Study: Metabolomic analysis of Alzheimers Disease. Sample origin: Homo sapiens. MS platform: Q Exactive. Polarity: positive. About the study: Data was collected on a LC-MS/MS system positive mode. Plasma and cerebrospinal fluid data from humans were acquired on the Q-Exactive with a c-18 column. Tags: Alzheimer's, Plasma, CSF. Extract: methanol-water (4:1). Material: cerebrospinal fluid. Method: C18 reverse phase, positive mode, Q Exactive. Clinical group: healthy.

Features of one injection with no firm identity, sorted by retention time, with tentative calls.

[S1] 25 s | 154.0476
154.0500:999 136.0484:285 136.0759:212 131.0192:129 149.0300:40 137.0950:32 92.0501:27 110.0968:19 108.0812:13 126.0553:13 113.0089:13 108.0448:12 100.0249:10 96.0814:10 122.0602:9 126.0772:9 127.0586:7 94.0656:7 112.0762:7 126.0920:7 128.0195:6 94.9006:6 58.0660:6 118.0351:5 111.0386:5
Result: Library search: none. No formula scored well.

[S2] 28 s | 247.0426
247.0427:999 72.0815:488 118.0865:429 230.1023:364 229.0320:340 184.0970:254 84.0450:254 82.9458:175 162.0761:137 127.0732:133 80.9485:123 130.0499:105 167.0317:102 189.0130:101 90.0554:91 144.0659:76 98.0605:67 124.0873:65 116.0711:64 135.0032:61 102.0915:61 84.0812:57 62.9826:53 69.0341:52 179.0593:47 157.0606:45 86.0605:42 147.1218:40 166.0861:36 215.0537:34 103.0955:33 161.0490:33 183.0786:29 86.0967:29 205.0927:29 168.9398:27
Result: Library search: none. No formula scored well. Precursor loses H2O to 229.0320. By mass alone: 84.0450 C4H6NO+, 69.0341 C4H5O+. Often a marker: 84.0450 (glutamate or glutamine fragment); isomers are possible.

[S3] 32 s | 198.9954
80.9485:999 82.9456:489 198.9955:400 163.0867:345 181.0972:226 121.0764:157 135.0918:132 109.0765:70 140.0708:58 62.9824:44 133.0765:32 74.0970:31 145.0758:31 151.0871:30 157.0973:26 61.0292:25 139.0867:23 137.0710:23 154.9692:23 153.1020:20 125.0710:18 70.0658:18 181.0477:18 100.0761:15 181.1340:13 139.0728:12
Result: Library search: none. No formula scored well.

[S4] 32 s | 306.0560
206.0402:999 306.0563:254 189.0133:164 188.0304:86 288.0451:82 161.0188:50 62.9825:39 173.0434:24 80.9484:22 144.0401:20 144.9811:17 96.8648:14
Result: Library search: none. Formula candidates: C11H17NO5PS+ 0.23.

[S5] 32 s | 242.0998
242.1000:999[C9H17NNaO5+ (precursor)] 112.0373:106[C3H7NNaO2+] 224.0894:101[C9H15NNaO4+ (H2O lost)] 153.0524:79[C6H10NaO3+ (C3H7NO2 lost)] 224.1260:7 171.0624:5
Result: Likely pantothenic acid, CC(C)(CO)C(O)C(=O)NCCC(=O)O (C9H17NO5, [M+Na]+). (p = 0.85).
Candidates for C9H17NO5 [M+Na]+, with the chance of each: 85% pantothenic acid, CC(C)(CO)C(O)C(=O)NCCC(=O)O | 15% not listed

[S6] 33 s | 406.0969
274.0548:999[C8H13NNaO8+] 158.0439:201 406.0951:163[C14H17N5NaO8+ (precursor)] 256.0442:77[C8H11NNaO7+] 139.0002:55[C4H4NaO4+] 184.0594:35 230.0647:30 159.0274:28 210.0501:24 290.0863:14 228.0492:13 136.0624:12
Result: Likely S-N6-succinyladenosine, O=C(O)CC(Nc1ncnc2c1ncn2C1OC(CO)C(O)C1O)C(=O)O (C14H17N5O8, [M+Na]+). Class: Purine nucleosides. (p = 0.87).
Candidates for C14H17N5O8 [M+Na]+, with the chance of each: 87% S-N6-succinyladenosine, O=C(O)CC(Nc1ncnc2c1ncn2C1OC(CO)C(O)C1O)C(=O)O | 13% not listed

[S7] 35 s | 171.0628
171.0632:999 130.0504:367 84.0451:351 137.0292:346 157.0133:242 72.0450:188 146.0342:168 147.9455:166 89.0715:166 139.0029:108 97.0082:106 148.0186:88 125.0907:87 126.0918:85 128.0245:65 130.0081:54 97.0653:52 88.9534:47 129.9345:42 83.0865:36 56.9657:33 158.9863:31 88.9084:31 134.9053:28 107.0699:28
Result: Ion formula probably C6H12NaO4+. This spectrum alone may not be enough to confirm it. Much of the strong signal is not assigned to this ion.

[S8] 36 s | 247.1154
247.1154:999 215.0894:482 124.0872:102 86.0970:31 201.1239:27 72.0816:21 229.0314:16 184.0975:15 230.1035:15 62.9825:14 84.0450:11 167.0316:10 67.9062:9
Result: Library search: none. Formula candidates: C15H19OS+ 0.15. Precursor loses CH4O to 215.0894. By mass alone: 124.0872 C6H10N3+, 86.0970 C5H12N+.

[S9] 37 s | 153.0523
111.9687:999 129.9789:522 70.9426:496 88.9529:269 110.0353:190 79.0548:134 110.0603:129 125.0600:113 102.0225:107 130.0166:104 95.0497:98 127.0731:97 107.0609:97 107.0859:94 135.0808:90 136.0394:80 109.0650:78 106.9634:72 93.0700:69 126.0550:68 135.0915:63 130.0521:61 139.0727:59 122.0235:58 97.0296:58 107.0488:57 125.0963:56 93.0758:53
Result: Ion formula probably C6H10NaO3+. May be an in-source fragment.

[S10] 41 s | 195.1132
195.1127:999[C10H15N2O2+ (precursor)] 70.0659:410[C4H8N+] 98.0607:137[C5H8NO+ (C5H7NO lost)] 136.0477:29 89.0604:28 135.0439:12 58.0658:11 133.0861:10 177.1020:9 59.0692:7 138.0653:5
Result: Tentatively O=C1C2CCCN2C(=O)C2CCCN12 or a related isomer (C10H14N2O2, [M+H]+). (p = 0.67).
Candidates for C10H14N2O2 [M+H]+, with the chance of each: 67% O=C1C2CCCN2C(=O)C2CCCN12 | 33% not listed

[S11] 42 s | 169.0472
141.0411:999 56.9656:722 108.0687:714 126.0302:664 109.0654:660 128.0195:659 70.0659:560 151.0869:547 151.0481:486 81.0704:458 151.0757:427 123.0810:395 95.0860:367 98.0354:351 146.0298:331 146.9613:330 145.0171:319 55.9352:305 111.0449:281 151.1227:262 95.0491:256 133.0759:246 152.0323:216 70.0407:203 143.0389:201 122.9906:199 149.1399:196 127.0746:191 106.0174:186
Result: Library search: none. No formula scored well. By mass alone: 98.0354 C3H4N3O+.

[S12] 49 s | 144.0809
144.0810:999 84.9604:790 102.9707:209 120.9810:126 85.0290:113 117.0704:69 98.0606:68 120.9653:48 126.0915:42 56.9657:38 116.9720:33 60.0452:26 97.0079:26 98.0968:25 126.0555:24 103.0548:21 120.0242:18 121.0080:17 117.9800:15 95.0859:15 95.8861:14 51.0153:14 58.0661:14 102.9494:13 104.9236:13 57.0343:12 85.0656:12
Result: Ion formula probably C10H10N+. May be an in-source fragment. Much of the strong signal is not assigned to this ion.

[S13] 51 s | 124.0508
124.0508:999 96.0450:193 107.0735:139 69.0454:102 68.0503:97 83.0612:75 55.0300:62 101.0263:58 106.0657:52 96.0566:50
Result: Ion formula probably C5H6N3O+. A better scan would help confirm this.

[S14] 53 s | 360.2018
102.0919:999[C5H12NO+] 360.2018:698[C17H30NO7+ (precursor)] 123.1171:261 260.1133:260[C11H18NO6+] 203.0549:97 220.0819:81[C8H14NO6+] 81.0705:65[C6H9+] 84.0814:61[C5H10N+] 128.1071:57[C7H14NO+] 62.0608:53[C2H8NO+] 99.0449:32 85.0655:23 159.0296:22 95.0862:18 66.9225:14 56.9995:12
Result: Ion formula probably C17H30NO7+. This spectrum alone may not be enough to confirm it. (p = 0.57)

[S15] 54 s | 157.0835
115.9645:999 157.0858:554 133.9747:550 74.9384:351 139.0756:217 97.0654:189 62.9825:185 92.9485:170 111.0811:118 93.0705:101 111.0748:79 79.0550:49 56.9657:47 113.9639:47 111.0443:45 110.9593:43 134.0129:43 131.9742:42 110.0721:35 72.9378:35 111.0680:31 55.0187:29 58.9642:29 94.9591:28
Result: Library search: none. No formula scored well.

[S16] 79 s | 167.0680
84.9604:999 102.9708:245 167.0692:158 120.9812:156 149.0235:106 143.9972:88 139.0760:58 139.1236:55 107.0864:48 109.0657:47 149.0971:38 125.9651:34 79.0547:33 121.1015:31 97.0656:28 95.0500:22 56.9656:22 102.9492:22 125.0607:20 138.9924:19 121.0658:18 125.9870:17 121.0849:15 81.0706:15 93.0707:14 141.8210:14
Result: Reads as inorganic or metal-containing ion. (p = 0.80)
